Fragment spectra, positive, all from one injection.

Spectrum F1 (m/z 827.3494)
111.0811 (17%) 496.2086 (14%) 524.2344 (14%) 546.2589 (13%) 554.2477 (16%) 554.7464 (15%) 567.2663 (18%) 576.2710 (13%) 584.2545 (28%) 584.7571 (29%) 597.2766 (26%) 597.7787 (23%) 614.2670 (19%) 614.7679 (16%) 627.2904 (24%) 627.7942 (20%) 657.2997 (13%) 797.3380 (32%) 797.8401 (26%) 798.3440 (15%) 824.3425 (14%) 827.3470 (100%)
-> Neutral losses: CH2O to 797.3380. Low-mass fragments fit 111.0811 C7H11O+. Formula: undetermined. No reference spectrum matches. Eluted at 434 s.

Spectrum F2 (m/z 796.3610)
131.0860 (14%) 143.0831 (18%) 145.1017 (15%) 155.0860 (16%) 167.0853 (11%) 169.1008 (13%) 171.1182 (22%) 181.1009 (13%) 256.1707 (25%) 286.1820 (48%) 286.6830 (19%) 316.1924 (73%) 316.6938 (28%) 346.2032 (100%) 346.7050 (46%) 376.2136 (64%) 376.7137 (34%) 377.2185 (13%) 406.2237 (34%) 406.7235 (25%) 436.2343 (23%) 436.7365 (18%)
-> Low-mass fragments fit 169.1008 C13H13+, 155.0860 C12H11+, 145.1017 C11H13+, 131.0860 C10H11+. Formula: undetermined. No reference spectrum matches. Eluted at 436 s.

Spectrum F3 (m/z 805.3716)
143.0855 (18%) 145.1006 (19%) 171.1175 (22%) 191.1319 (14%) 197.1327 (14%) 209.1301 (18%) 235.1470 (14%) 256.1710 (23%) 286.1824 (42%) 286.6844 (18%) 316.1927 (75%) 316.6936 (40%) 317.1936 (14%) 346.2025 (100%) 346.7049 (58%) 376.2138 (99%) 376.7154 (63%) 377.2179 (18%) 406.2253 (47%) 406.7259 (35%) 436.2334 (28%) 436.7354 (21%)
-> Low-mass fragments fit 171.1175 C13H15+, 145.1006 C11H13+, 143.0855 C11H11+. Formula: undetermined. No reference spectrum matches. Eluted at 436 s.

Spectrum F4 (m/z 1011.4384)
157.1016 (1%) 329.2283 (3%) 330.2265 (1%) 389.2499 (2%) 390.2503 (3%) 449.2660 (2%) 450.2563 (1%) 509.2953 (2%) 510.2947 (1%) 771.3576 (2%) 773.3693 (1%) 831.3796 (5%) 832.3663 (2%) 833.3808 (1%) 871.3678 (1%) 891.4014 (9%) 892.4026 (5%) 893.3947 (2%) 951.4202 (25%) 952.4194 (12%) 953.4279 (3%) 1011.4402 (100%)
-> Neutral losses: C2H4O2 to 951.4202. Low-mass fragments fit 157.1016 C12H13+. Formula: undetermined. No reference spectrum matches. Eluted at 438 s.

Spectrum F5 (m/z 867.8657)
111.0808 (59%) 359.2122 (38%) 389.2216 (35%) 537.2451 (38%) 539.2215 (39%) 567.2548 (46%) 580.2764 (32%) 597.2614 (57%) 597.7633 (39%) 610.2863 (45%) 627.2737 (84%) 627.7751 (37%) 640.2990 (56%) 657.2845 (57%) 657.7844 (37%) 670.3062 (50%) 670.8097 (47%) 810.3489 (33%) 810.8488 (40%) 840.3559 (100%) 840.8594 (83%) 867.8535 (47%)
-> Low-mass fragments fit 111.0808 C7H11O+. Formula: undetermined. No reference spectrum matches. Eluted at 440 s.

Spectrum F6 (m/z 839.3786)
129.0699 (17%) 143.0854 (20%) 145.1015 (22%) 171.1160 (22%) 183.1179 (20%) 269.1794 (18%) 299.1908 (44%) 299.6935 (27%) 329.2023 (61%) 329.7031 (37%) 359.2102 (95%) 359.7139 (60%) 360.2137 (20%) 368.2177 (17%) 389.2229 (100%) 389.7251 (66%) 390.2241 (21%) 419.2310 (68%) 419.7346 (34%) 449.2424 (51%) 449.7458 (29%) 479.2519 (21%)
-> Low-mass fragments fit 145.1015 C11H13+, 143.0854 C11H11+, 129.0699 C10H9+. Formula: undetermined. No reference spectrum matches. Eluted at 441 s.

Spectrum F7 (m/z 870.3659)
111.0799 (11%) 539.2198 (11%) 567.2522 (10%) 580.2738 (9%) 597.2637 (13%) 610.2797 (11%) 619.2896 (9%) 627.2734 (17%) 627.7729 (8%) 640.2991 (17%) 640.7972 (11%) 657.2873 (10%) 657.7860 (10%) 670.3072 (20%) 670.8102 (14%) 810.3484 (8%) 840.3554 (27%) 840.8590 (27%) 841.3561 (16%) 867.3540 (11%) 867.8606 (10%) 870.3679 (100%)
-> Neutral losses: CH2O to 840.3554. Formula: undetermined. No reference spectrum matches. Eluted at 442 s.

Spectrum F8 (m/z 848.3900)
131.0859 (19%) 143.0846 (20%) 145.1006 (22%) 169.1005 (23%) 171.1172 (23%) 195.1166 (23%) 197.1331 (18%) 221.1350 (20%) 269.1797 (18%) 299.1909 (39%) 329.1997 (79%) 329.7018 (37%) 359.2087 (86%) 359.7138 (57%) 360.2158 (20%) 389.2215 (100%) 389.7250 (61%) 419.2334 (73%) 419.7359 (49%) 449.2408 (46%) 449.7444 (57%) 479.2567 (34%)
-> Low-mass fragments fit 171.1172 C13H15+, 131.0859 C10H11+. Formula: undetermined. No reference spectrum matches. Eluted at 443 s.

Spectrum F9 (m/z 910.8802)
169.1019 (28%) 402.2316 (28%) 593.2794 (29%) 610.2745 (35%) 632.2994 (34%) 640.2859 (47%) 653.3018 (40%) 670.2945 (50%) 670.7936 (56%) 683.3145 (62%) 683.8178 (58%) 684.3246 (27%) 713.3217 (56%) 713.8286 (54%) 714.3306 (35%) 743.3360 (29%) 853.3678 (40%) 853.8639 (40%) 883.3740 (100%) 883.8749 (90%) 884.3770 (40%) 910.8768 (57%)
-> Low-mass fragments fit 169.1019 C13H13+. Formula: undetermined. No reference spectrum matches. Eluted at 443 s.

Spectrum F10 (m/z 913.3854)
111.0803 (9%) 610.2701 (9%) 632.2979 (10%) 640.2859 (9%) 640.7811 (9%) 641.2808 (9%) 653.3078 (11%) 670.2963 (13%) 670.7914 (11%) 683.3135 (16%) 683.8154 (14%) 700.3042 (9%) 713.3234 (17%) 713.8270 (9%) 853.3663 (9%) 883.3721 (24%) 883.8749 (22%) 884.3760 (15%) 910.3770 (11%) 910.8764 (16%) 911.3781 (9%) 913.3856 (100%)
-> Neutral losses: C2H4O2 to 853.3663. Low-mass fragments fit 111.0803 C7H11O+. Formula: undetermined. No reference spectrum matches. Eluted at 444 s.

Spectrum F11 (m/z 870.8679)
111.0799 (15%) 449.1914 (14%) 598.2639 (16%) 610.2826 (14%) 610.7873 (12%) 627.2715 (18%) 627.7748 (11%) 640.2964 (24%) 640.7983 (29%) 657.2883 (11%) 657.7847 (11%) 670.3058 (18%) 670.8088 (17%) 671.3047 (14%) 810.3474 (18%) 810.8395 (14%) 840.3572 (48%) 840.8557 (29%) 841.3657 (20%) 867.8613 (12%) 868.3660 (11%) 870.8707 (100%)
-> Neutral losses: CH2O to 840.8557. Formula: undetermined. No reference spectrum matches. Eluted at 444 s.

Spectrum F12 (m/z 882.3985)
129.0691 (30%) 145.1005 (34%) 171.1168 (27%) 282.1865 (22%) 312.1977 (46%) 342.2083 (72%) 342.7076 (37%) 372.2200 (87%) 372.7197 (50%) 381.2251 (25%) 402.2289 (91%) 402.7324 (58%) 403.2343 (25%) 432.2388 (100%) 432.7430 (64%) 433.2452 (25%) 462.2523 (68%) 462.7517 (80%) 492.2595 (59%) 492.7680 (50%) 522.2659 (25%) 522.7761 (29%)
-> Low-mass fragments fit 171.1168 C13H15+. Formula: undetermined. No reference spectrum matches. Eluted at 445 s.

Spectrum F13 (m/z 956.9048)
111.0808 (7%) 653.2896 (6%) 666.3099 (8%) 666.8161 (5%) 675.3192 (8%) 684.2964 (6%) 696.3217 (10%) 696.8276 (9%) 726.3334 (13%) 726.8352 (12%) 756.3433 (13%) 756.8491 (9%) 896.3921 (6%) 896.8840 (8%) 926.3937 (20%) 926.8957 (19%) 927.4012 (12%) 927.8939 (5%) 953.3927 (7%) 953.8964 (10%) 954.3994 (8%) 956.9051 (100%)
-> Neutral losses: CH2O to 926.8957, C2H4O2 to 896.8840. Low-mass fragments fit 111.0808 C7H11O+. Formula: undetermined. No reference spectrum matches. Eluted at 447 s.

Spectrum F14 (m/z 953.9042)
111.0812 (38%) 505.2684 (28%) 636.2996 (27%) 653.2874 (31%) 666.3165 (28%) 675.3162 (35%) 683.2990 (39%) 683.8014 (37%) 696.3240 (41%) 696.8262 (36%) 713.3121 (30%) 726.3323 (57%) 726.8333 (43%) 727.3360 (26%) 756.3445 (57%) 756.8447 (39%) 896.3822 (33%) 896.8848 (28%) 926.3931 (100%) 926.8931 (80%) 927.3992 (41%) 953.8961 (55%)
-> Neutral losses: HCN to 926.8931. Formula: undetermined. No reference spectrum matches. Eluted at 449 s.

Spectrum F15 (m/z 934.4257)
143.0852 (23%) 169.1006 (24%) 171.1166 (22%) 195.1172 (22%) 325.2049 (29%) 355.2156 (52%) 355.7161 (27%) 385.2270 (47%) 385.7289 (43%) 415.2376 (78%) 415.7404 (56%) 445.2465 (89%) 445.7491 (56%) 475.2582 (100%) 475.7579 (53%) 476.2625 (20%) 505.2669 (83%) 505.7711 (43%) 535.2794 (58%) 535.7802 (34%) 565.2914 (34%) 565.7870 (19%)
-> Low-mass fragments fit 171.1166 C13H15+, 143.0852 C11H11+. Formula: undetermined. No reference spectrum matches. Eluted at 450 s.

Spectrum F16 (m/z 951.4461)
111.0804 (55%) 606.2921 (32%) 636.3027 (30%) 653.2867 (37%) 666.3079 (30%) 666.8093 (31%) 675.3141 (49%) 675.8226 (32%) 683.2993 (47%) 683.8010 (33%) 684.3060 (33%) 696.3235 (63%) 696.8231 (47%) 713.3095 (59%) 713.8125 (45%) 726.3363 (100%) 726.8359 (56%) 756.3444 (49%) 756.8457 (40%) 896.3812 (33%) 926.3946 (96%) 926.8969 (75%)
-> Low-mass fragments fit 111.0804 C7H11O+. Formula: undetermined. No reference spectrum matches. Eluted at 451 s.

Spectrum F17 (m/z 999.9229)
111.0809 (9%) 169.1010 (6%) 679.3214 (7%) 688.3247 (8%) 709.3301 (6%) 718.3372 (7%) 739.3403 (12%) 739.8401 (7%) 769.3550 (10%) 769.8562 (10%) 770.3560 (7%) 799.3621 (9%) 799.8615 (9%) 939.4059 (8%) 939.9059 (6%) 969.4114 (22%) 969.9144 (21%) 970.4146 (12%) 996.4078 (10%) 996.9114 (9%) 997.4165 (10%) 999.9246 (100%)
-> Neutral losses: CH2O to 969.9144. Low-mass fragments fit 169.1010 C13H13+, 111.0809 C7H11O+. Formula: undetermined. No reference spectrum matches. Eluted at 452 s.

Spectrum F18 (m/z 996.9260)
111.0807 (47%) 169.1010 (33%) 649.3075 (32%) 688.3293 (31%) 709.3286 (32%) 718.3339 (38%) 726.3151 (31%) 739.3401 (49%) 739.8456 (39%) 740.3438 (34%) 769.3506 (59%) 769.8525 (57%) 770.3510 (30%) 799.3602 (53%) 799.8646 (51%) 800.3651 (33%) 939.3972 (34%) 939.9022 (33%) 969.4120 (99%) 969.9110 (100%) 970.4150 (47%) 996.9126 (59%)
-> Low-mass fragments fit 169.1010 C13H13+, 111.0807 C7H11O+. Formula: undetermined. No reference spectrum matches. Eluted at 452 s.

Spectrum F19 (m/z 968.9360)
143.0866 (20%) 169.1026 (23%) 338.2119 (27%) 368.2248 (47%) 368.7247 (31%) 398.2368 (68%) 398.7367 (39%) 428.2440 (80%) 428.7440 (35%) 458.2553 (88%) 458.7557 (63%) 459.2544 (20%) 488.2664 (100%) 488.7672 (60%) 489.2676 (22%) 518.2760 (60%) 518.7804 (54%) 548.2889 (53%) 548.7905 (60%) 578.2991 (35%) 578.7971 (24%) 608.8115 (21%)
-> Formula: undetermined. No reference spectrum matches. Eluted at 452 s.

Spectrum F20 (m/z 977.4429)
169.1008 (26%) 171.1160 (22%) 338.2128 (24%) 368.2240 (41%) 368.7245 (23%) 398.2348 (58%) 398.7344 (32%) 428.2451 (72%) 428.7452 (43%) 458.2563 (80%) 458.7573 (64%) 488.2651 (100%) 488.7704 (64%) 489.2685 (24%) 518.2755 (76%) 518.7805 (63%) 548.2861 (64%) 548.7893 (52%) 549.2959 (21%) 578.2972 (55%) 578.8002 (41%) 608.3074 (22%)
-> Low-mass fragments fit 169.1008 C13H13+. Formula: undetermined. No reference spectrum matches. Eluted at 454 s.

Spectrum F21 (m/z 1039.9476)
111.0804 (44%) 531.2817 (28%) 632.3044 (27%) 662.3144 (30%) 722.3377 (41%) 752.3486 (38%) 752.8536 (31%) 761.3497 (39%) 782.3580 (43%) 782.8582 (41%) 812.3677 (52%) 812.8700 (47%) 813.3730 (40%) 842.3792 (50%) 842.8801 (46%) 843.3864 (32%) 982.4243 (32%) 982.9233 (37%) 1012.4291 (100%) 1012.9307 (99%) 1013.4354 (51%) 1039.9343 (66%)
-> Low-mass fragments fit 111.0804 C7H11O+. Formula: undetermined. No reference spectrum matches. Eluted at 455 s.

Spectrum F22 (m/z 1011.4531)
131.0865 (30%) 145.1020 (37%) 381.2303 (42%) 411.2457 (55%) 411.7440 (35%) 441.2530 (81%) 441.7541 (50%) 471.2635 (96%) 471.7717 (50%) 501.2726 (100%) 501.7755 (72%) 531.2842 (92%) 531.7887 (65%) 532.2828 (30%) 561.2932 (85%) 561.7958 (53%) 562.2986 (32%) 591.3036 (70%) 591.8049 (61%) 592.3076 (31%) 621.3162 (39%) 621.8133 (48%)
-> Formula: undetermined. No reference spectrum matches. Eluted at 456 s.

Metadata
Source given for the study: food metagenome
Acquired on: maXis
Preparation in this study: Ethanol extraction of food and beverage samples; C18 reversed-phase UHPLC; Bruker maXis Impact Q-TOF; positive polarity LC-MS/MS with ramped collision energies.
Material: food and beverage
Extract: ethanol
Method: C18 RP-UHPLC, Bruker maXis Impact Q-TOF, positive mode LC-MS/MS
Project: Global Foodomics dataset 3500
